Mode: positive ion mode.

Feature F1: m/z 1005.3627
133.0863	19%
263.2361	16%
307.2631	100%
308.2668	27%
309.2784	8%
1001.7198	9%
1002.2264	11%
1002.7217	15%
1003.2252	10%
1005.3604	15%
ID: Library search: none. No confident formula. Low-mass fragments fit 133.0863 C6H13O3+. Commonly read as 133.0863 (polyethylene glycol unit), though other structures fit. Elutes at 789 s.

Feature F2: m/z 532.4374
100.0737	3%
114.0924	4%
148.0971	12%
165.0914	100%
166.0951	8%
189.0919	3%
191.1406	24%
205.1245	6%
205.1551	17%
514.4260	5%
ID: Best ion formula, uncertain: C33H58NO4+. Class: Prenol lipids. Elutes at 784 s.
Fragment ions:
- 514.4260 = C33H56NO3+ (loss of H2O)
- 165.0914 = C10H13O2+
- 148.0971 = C6H14NO3+

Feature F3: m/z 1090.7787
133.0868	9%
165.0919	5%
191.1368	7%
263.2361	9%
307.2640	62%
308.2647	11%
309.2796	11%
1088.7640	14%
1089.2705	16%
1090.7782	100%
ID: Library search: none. No confident formula. Low-mass fragments fit 165.0919 C10H13O2+, 133.0868 C6H13O3+. Elutes at 779 s.

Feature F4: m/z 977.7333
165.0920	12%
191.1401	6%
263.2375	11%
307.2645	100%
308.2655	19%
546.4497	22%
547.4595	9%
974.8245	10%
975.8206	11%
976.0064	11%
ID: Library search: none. No confident formula. Low-mass fragments fit 165.0920 C10H13O2+. Elutes at 713 s.

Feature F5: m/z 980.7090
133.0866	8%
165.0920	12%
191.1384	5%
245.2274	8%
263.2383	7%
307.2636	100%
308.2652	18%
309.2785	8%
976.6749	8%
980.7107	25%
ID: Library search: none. No confident formula. Low-mass fragments fit 165.0920 C10H13O2+, 133.0866 C6H13O3+. Elutes at 691 s.

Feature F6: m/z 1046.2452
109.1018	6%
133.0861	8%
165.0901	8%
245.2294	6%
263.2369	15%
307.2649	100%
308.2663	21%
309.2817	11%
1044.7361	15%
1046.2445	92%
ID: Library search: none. No confident formula. Low-mass fragments fit 133.0861 C6H13O3+, 109.1018 C8H13+. Elutes at 737 s.

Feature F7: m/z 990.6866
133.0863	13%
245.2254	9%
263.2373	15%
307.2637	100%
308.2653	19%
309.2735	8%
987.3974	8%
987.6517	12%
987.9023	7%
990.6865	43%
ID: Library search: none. No confident formula. Low-mass fragments fit 133.0863 C6H13O3+. Elutes at 789 s.

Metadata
Source given for the study: food metagenome
Mass spectrometer: maXis
Study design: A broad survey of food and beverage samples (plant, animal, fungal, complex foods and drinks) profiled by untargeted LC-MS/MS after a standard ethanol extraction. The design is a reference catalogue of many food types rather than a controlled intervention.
Food category: food_source_plant
Setting: liquid
Method: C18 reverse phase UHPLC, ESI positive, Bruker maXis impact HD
Extract: ethanol-water (9:1)
Material: Noodle_soup_with_vegetables_Asian_style
Dataset: GFOP - Food - Beverage - Data set 1
